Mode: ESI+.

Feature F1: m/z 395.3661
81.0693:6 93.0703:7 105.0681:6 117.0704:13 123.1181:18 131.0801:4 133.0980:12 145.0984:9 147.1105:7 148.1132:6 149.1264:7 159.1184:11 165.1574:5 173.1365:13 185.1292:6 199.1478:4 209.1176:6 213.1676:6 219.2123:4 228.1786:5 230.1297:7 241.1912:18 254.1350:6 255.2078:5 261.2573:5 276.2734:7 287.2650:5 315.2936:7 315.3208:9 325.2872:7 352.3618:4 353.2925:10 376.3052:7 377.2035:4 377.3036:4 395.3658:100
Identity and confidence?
Tentative composition C29H47+. A better scan would help confirm this. Elutes at 7.1 min.

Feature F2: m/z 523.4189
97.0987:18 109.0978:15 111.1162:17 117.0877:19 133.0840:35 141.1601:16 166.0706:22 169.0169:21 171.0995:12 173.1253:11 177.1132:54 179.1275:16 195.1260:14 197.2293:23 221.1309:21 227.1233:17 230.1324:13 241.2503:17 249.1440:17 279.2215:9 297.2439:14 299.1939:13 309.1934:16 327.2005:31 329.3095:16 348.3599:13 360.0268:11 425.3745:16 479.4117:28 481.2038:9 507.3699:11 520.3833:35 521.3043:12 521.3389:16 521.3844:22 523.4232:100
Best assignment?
Tentative composition C28H59O8+. Some main peaks are unassigned, so the spectrum may be mixed. Elutes at 7.2 min.

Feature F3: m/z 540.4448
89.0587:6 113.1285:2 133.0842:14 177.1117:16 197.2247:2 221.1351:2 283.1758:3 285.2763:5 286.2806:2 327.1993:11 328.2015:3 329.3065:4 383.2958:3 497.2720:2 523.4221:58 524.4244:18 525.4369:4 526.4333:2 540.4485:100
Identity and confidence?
[M+NH4]+ of C28H58O8; a weak lead is CCCCCCCCCCCCCCOCCOCCOCCOCCOCCOCCOCCO or something close to it. Elutes at 7.2 min.
Candidates for C28H58O8 [M+NH4]+, with the chance of each: 62% CCCCCCCCCCCCCCOCCOCCOCCOCCOCCOCCOCCO; 38% something else
Annotated peaks: 540.4485 C28H62NO8+ (precursor); 523.4221 C28H59O8+; 327.1993 C14H31O8+; 285.2763 C18H37O2+; 283.1758 C12H27O7+

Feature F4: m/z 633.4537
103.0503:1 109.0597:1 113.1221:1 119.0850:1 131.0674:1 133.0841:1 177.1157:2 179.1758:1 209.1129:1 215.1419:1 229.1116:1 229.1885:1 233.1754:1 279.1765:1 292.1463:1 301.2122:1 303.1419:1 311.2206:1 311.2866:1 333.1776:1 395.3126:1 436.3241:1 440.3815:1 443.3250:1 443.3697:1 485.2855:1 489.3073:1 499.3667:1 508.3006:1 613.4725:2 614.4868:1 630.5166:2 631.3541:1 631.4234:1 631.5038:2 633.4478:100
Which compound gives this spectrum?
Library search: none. No formula scored well. Fragments with one fitting formula: 119.0850 C9H11+. Elutes at 7.2 min.

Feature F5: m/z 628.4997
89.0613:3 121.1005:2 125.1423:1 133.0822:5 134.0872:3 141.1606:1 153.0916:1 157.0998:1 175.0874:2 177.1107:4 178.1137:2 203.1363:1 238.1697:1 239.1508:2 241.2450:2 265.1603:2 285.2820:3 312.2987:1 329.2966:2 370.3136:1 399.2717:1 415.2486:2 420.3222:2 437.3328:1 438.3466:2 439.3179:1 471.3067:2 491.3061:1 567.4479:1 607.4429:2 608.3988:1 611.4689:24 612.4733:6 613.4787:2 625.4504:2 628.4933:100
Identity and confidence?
Ion C32H70NO10+, likely [M+NH4]+ of C32H66O10; structure open. A better scan would help confirm this. Elutes at 7.2 min.
Candidates for C32H66O10 [M+NH4]+, with the chance of each: 35% CCCCCCCCCCCCCCOCCOCCOCCOCCOCCOCCOCCOCCOCCO; 5% CCCCCCCCCCCCOCC(CC)OCCOCCOCCOCCOCCOCCOCCOCCO; 60% something else
Annotated peaks: 628.4933 C32H70NO10+ (precursor); 611.4689 C32H67O10+; 567.4479 C30H63O9+; 265.1603 C19H21O+; 177.1107 C8H17O4+; 157.0998 C12H13+; 153.0916 C9H13O2+; 121.1005 C9H13+

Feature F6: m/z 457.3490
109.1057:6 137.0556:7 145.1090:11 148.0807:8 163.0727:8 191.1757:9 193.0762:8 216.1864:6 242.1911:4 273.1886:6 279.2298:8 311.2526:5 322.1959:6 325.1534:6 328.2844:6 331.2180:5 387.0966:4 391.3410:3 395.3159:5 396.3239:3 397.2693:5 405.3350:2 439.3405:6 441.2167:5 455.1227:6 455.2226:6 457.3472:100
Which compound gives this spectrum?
Tentative composition C24H50NaO6+. This ion alone may not settle the call. Elutes at 7.2 min.

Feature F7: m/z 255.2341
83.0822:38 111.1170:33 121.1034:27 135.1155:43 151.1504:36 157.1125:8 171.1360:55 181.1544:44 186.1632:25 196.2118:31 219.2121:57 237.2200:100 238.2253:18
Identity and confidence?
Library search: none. No formula scored well. Mass differences fit 2 H2O to 219.2121. Elutes at 7.1 min.

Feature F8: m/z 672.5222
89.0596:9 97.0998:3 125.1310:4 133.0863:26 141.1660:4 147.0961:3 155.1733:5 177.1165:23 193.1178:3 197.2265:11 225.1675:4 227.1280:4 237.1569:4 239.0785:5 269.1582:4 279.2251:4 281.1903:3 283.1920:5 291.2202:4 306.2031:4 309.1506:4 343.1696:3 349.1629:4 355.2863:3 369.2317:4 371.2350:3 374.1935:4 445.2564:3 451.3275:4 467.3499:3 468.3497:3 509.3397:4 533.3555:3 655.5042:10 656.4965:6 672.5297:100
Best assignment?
Tentative composition C34H74NO11+. Elutes at 7.1 min.

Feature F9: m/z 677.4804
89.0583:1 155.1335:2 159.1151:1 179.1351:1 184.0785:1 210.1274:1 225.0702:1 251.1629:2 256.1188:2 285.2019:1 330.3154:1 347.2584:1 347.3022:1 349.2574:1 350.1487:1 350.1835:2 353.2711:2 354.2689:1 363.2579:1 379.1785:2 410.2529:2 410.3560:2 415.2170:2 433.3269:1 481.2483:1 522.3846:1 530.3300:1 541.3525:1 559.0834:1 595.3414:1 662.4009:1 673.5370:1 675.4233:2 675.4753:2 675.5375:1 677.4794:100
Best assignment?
Tentative composition C34H70NaO11+. This ion alone may not settle the call. Elutes at 7.1 min.

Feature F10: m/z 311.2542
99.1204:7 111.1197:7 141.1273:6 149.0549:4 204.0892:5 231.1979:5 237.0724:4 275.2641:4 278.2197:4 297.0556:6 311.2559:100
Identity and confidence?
Tentative composition C17H36NaO3+. This ion alone may not settle the call. Elutes at 7.0 min.

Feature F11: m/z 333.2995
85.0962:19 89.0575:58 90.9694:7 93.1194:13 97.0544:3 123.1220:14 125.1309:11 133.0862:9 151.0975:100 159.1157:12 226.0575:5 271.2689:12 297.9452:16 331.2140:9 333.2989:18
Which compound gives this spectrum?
Ion formula C19H41O4+; adduct and structure open. A better scan would help confirm this. Elutes at 7.0 min.

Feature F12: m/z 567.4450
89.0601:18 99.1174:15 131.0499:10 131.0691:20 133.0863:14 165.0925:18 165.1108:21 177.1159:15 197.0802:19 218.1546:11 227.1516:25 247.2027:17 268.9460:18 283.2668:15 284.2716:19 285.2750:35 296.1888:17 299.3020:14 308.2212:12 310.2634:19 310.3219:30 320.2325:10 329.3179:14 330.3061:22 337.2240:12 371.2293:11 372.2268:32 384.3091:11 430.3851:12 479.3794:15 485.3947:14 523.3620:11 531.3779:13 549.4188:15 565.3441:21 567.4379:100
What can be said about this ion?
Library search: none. No formula scored well. Fragments with one fitting formula: 99.1174 C7H15+, 89.0601 C4H9O2+. Possible markers: 89.0601 (polyethylene glycol unit). Elutes at 7.2 min.

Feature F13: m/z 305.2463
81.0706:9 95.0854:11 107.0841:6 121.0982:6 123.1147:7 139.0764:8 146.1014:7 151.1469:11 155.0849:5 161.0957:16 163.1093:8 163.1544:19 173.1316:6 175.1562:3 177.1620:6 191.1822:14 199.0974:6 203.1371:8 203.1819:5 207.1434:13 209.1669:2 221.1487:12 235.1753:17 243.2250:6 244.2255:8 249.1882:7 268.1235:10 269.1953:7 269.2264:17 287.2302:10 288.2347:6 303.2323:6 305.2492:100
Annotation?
Ion formula C20H33O2+; adduct and structure open. Elutes at 7.2 min.

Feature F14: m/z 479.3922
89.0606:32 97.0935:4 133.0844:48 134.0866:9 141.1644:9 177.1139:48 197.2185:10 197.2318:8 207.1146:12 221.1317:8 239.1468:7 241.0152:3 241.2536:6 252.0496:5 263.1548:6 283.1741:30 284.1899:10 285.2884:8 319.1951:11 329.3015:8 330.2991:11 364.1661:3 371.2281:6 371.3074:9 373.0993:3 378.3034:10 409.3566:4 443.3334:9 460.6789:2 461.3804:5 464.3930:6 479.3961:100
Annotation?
Tentative composition C26H55O7+. A better scan would help confirm this. Elutes at 7.2 min.

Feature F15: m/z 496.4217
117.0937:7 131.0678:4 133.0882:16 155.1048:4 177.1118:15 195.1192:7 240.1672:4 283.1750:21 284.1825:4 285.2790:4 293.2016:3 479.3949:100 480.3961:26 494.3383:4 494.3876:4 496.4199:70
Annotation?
Tentative composition C26H58NO7+. This ion alone may not settle the call. Elutes at 7.2 min.
Annotated peaks: 496.4199 C26H58NO7+ (precursor); 479.3949 C26H55O7+; 283.1750 C12H27O7+

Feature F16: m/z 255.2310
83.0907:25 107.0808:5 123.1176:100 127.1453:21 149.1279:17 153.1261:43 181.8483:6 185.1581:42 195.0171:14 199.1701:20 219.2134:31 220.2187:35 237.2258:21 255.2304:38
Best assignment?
Ion C16H31O2+, likely [M+H]+ of C16H30O2; structure open. Elutes at 7.1 min.
Annotated peaks: 255.2304 C16H31O2+ (precursor); 199.1701 C12H23O2+; 153.1261 C10H17O+; 123.1176 C9H15+

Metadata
Species: Homo sapiens
MS platform: maXis
Preparation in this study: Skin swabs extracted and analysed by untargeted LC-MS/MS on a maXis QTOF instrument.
Clinical group: psoriasis
Material: skin swab
Study: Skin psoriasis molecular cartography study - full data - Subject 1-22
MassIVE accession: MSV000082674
